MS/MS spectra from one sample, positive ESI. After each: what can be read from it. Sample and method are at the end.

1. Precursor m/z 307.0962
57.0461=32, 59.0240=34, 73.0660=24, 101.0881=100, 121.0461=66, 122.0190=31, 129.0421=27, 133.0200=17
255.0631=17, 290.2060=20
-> Formula: undetermined. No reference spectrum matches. Elutes at 1.3 min.

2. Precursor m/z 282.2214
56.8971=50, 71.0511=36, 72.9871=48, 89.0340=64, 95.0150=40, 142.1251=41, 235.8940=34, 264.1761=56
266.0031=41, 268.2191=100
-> Best ion formula, uncertain: C20H28N+. Elutes at 1.3 min.

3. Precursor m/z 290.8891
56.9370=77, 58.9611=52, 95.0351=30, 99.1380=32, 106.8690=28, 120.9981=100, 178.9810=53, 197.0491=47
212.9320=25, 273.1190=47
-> Formula: undetermined. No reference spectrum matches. Elutes at 1.3 min.

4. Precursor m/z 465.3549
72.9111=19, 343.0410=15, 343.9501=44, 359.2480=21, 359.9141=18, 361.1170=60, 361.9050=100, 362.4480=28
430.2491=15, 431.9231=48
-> Formula: undetermined. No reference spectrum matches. Elutes at 1.3 min.

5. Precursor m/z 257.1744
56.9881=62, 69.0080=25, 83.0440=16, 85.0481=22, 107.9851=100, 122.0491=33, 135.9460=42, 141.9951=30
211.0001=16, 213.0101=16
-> Formula: undetermined. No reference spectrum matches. Elutes at 1.4 min.

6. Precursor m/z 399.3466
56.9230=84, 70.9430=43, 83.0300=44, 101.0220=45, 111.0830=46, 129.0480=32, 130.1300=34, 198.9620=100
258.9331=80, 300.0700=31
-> Best ion formula, uncertain: C24H47O4+. A better scan would help confirm this. Much of the strong signal is not assigned to this ion. Elutes at 1.4 min.

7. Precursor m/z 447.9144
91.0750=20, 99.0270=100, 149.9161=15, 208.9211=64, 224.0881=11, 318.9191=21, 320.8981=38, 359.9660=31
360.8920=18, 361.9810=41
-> Likely inorganic or metal-containing ion. Elutes at 1.4 min.

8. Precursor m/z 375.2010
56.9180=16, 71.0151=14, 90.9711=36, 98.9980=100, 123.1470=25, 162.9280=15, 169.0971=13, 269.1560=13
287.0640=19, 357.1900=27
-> Mass differences fit H2O to 357.1900. Formula: undetermined. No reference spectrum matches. Elutes at 1.4 min.

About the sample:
Sample origin: Homo sapiens
Mass spectrometer: Orbitrap Eclipse
Sample: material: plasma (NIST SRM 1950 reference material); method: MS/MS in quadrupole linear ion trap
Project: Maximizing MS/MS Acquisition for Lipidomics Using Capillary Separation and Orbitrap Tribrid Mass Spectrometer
